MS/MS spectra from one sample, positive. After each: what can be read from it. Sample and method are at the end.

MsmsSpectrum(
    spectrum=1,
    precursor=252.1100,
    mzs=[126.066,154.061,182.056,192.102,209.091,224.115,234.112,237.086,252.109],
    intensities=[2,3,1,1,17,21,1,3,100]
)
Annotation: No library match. Ranked ion formulas (unconfirmed): C10H14N5O3+ 0.77. Top candidate: [M+H]+ of C10H13N5O3. Assuming C10H14N5O3+: peaks explained: 224.115 C9H14N5O2+, 182.056 C7H8N3O3+, 154.061 C6H8N3O2+, 126.066 C5H8N3O+. Losses from the precursor: CO to 224.115. Elutes at 3.6 min.

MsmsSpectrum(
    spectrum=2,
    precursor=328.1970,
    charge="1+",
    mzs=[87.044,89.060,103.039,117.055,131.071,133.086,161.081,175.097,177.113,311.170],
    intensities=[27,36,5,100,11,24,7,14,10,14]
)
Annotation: [M+NH4]+ of C13H26O8, probably COC(=O)COCCOCCOCCOCCOCCO. Class: Carboxylic acids and derivatives. Confidence 0.71. Elutes at 3.8 min.
Peaks:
  311.170 = C13H27O8+ (NH3 lost)
  177.113 = C8H17O4+ from *CCOCCOCCOCCO
  175.097 = C8H15O4+
  161.081 = C7H13O4+
  133.086 = C6H13O3+ from *CCOCCOCCO
  131.071 = C6H11O3+
  117.055 = C5H9O3+
  103.039 = C4H7O3+
  89.060 = C4H9O2+ from *CCOCCO
  87.044 = C4H7O2+
Possible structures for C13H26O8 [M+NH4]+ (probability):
  0.71 COC(=O)COCCOCCOCCOCCOCCO
  0.29 none of these

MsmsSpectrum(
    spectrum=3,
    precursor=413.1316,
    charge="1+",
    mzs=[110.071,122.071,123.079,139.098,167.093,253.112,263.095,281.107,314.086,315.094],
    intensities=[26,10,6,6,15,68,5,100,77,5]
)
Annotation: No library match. Ranked ion formulas (unconfirmed): C17H25N4O4S2+ 0.44. Low-mass fragments fit 167.093 C7H11N4O+, 139.098 C6H11N4+, 122.071 C6H8N3+, 110.071 C5H8N3+. Often a marker: 110.071 (histidine immonium); isomers are possible. Elutes at 3.6 min.

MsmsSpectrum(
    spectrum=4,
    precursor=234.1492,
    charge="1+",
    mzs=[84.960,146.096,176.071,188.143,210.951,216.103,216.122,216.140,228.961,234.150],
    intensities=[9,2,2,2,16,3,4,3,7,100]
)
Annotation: Likely inorganic or metal-containing ion. Confidence 0.80. Elutes at 3.8 min.

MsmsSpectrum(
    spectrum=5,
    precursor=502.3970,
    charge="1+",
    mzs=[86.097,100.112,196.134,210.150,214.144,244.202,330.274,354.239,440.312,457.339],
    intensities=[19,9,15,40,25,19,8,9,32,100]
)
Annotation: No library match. No confident formula. Losses from the precursor: C2H7N to 457.339. Low-mass fragments fit 100.112 C6H14N+, 86.097 C5H12N+. Often a marker: 86.097 (leucine or isoleucine immonium); isomers are possible. Elutes at 4.1 min.

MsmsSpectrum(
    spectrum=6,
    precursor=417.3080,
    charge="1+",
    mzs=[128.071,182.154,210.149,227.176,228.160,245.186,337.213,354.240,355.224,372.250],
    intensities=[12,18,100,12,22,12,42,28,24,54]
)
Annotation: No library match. Ranked ion formulas (unconfirmed): C20H41N4O5+ 0.14. Losses from the precursor: C2H7N to 372.250. Low-mass fragments fit 128.071 C6H10NO2+. Elutes at 3.9 min.

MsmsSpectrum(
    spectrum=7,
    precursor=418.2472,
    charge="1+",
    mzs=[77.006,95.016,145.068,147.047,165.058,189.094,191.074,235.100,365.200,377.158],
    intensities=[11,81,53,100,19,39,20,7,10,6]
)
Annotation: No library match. No confident formula. Elutes at 4.2 min.

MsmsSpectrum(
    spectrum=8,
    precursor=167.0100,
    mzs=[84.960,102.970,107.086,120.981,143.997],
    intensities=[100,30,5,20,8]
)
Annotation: Reads as calcium adduct ion (CaC3H8N2O2Na+). Confidence 0.86. Elutes at 3.8 min.

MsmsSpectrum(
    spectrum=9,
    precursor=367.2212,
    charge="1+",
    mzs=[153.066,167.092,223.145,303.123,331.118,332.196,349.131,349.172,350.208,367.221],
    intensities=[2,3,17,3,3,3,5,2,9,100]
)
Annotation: Ion formula C17H32N2NaO5+; adduct and structure open. This ion alone may not settle the call. Elutes at 4.0 min.

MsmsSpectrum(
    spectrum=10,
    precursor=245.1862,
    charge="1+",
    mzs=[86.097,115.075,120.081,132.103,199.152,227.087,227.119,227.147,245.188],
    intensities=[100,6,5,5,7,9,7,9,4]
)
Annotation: Likely formula C12H24N2O3 ([M+H]+, ion C12H25N2O3+). Class: Carboxylic acids and derivatives. Confidence 0.95. Elutes at 3.6 min.
Peaks:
  245.188 = C12H25N2O3+ (precursor)
  132.103 = C6H14NO2+
  120.081 = C8H10N+
  115.075 = C6H11O2+
  86.097 = C5H12N+
Possible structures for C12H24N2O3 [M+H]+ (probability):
  0.30 Leucylleucine, CC(C)CC(N)C(=O)NC(CC(C)C)C(=O)O
  0.04 H-Leu-Ile-OH, CCC(C)C(NC(=O)C(N)CC(C)C)C(=O)O
  0.03 H-Ile-Leu-OH, CCC(C)C(N)C(=O)NC(CC(C)C)C(=O)O
  0.63 none of these

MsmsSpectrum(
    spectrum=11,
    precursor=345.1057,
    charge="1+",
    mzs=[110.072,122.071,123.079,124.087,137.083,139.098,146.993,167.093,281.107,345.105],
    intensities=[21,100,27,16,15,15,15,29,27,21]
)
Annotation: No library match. No confident formula. Low-mass fragments fit 167.093 C7H11N4O+, 139.098 C6H11N4+, 137.083 C6H9N4+, 124.087 C6H10N3+, 122.071 C6H8N3+, 110.072 C5H8N3+. Often a marker: 110.072 (histidine immonium); isomers are possible. Elutes at 3.4 min.

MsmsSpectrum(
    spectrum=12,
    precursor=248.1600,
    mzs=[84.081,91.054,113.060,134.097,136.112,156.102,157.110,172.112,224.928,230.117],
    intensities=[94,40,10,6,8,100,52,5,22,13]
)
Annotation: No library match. No confident formula. Low-mass fragments fit 156.102 C8H14NO2+, 113.060 C6H9O2+, 84.081 C5H10N+. Often a marker: 84.081 (lysine or pipecolate immonium); isomers are possible. Elutes at 3.5 min.

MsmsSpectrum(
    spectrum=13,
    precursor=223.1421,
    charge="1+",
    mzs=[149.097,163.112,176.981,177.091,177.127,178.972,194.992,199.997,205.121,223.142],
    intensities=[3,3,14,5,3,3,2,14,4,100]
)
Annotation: Ion formula probably C10H20N2NaO2+. This ion alone may not settle the call. Elutes at 3.8 min.

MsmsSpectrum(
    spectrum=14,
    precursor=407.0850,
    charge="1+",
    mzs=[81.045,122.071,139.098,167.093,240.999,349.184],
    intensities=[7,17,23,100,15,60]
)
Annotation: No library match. No confident formula. Low-mass fragments fit 167.093 C7H11N4O+, 139.098 C6H11N4+, 122.071 C6H8N3+, 81.045 C4H5N2+. Elutes at 3.6 min.

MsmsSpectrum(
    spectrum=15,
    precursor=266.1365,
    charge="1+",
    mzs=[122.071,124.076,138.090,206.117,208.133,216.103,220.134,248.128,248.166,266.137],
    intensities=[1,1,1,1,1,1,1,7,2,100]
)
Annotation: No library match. No confident formula. Low-mass fragments fit 124.076 C7H10NO+, 122.071 C6H8N3+. Elutes at 3.7 min.

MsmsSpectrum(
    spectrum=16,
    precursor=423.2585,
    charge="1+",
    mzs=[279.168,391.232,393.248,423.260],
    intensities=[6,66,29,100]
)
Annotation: Ion formula probably C19H36N4NaO5+. Confidence 0.83. Elutes at 3.4 min.
Peaks:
  423.260 = C19H36N4NaO5+ (precursor)
  393.248 = C18H34N4NaO4+ (CH2O lost)
  391.232 = C18H32N4NaO4+ (CH4O lost)
  279.168 = C13H24N2NaO3+

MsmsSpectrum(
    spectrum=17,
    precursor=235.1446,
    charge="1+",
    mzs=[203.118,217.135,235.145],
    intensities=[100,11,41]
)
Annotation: Likely formula C13H18N2O2 ([M+H]+, ion C13H19N2O2+). Confidence 0.74. Elutes at 3.6 min.
Peaks:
  235.145 = C13H19N2O2+ (precursor)
  217.135 = C13H17N2O+ (H2O lost)
  203.118 = C12H15N2O+ (CH4O lost)

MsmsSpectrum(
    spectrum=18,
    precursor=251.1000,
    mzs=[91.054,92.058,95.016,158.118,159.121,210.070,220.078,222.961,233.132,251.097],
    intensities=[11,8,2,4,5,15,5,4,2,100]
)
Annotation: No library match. No confident formula. Low-mass fragments fit 158.118 C8H16NO2+, 91.054 C7H7+. Often a marker: 91.054 (benzyl or tropylium); isomers are possible. Elutes at 3.3 min.

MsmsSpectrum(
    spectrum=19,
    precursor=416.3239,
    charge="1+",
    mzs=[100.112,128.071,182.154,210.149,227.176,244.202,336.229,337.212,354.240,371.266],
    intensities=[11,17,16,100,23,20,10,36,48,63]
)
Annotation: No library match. No confident formula. Losses from the precursor: C2H7N to 371.266. Low-mass fragments fit 128.071 C6H10NO2+, 100.112 C6H14N+. Elutes at 3.3 min.

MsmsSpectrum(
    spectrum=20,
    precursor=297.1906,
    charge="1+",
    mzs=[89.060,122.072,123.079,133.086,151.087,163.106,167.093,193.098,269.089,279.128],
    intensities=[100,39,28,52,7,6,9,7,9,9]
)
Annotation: Ion formula probably C13H29O7+. This ion alone may not settle the call. Confidence 0.80. Elutes at 3.4 min.
Peaks:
  133.086 = C6H13O3+
  89.060 = C4H9O2+

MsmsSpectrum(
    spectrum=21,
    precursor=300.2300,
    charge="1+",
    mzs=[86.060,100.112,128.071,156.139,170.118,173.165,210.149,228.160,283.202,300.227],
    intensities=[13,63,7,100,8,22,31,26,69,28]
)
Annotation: Likely formula C15H29N3O3 ([M+H]+, ion C15H30N3O3+). Confidence 0.87. Elutes at 3.7 min.
Peaks:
  300.227 = C15H30N3O3+ (precursor)
  283.202 = C15H27N2O3+ (NH3 lost)
  228.160 = C12H22NO3+ (C3H8N2 lost)
  210.149 = C12H20NO2+ (C3H10N2O lost)
  173.165 = C9H21N2O+
  170.118 = C9H16NO2+
  156.139 = C9H18NO+
  128.071 = C6H10NO2+
  100.112 = C6H14N+
  86.060 = C4H8NO+

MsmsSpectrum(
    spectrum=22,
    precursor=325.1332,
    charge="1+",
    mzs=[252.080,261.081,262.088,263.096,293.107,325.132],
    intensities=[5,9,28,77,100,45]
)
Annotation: Likely metal adduct ion. Confidence 0.52. Elutes at 4.1 min.

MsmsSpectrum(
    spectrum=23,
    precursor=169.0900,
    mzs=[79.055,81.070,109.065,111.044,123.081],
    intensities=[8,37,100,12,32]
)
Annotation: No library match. No confident formula. Elutes at 4.0 min.

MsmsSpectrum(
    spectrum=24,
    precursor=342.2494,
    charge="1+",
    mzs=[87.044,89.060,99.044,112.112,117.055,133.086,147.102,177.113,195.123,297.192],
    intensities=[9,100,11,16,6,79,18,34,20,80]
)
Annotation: Likely formula C15H32O7 ([M+NH4]+, ion C15H36NO7+). Confidence 0.79. Elutes at 3.4 min.
Peaks:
  297.192 = C13H29O7+ (C2H7N lost)
  195.123 = C8H19O5+
  177.113 = C8H17O4+
  147.102 = C7H15O3+
  133.086 = C6H13O3+
  117.055 = C5H9O3+
  99.044 = C5H7O2+
  89.060 = C4H9O2+
  87.044 = C4H7O2+

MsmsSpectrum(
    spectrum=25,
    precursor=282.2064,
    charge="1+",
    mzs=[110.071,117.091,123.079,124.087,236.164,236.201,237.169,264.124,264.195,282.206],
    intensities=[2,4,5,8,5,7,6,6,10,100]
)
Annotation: Likely formula C16H27NO3 ([M+H]+, ion C16H28NO3+). Elutes at 3.9 min.

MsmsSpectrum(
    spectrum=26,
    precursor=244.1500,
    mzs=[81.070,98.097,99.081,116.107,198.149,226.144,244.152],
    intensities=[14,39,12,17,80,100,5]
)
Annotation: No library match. No confident formula. Low-mass fragments fit 98.097 C6H12N+, 81.070 C6H9+. Elutes at 3.8 min.

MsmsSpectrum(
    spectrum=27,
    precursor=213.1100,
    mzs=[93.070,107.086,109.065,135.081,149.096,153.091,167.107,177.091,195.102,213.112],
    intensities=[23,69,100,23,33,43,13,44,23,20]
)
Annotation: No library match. No confident formula. Elutes at 3.9 min.

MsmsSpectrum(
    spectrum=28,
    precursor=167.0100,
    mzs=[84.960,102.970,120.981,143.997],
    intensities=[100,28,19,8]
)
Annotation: Reads as calcium adduct ion (CaC3H8N2O2Na+). Confidence 0.86. Elutes at 3.3 min.

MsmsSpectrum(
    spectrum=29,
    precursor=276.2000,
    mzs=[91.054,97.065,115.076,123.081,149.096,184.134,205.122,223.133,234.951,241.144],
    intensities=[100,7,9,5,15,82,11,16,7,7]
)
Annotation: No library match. Ranked ion formulas (unconfirmed): C14H30NO2S+ 0.17. Low-mass fragments fit 115.076 C6H11O2+. Elutes at 4.0 min.

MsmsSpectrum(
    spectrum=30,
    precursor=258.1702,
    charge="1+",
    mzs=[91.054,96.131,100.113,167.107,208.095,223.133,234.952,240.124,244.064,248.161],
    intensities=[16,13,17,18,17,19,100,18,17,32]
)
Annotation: Ion formula C13H24NO4+; adduct and structure open. A better scan would help confirm this. Elutes at 3.9 min.

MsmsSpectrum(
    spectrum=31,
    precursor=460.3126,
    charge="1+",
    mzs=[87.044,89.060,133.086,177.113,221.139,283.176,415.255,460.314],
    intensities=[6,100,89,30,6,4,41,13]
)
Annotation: Tentatively PEG-10EO, CCOCCOCCOCCOCCOCCOCCOCCOCCOCCO (C20H42O10, [M+NH4]+). Class: Organooxygen compounds. Confidence 0.55. Elutes at 3.8 min.
Peaks:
  460.314 = C20H46NO10+ (precursor)
  415.255 = C18H39O10+ (C2H7N lost)
  283.176 = C12H27O7+
  221.139 = C10H21O5+
  177.113 = C8H17O4+
  133.086 = C6H13O3+
  89.060 = C4H9O2+
  87.044 = C4H7O2+
Possible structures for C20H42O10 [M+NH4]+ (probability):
  0.55 PEG-10EO, CCOCCOCCOCCOCCOCCOCCOCCOCCOCCO
  0.45 none of these

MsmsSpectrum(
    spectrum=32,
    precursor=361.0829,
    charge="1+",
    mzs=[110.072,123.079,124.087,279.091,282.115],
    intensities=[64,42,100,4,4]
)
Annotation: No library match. Ranked ion formulas (unconfirmed): C12H19N4O5P2+ 0.12. Low-mass fragments fit 124.087 C6H10N3+, 110.072 C5H8N3+. Often a marker: 110.072 (histidine immonium); isomers are possible. Elutes at 4.2 min.

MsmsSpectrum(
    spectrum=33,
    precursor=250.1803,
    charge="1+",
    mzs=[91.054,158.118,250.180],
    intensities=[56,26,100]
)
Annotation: Likely formula C15H24NO2 ([M]+, ion C15H24NO2+). Confidence 0.91. Elutes at 3.4 min.
Peaks:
  250.180 = C15H24NO2+ (precursor)
  158.118 = C8H16NO2+ (C7H8 lost)
  91.054 = C7H7+
Possible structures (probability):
  0.21 C[N+](C)(CCCCCC(=O)O)Cc1ccccc1 as [M]+ (in silico)
  0.03 8-(benzylamino)octanoic acid, O=C(O)CCCCCCCNCc1ccccc1 as [M+H]+
  0.76 none of these

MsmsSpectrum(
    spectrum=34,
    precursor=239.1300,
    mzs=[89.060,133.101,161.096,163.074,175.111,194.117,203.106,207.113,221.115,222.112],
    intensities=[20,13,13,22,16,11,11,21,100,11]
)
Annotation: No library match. No confident formula. Low-mass fragments fit 133.101 C10H13+, 89.060 C4H9O2+. Often a marker: 89.060 (polyethylene glycol unit); isomers are possible. Elutes at 3.4 min.

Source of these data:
Mass spectrometer: Q-Exactive
Study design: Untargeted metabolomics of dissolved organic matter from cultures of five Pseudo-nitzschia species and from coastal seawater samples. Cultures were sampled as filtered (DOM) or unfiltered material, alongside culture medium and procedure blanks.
Material: culture dissolved organic matter
Run type: medium control
Extract: filtered (DOM)
Data set: Pseudonitzschia Metabolomes
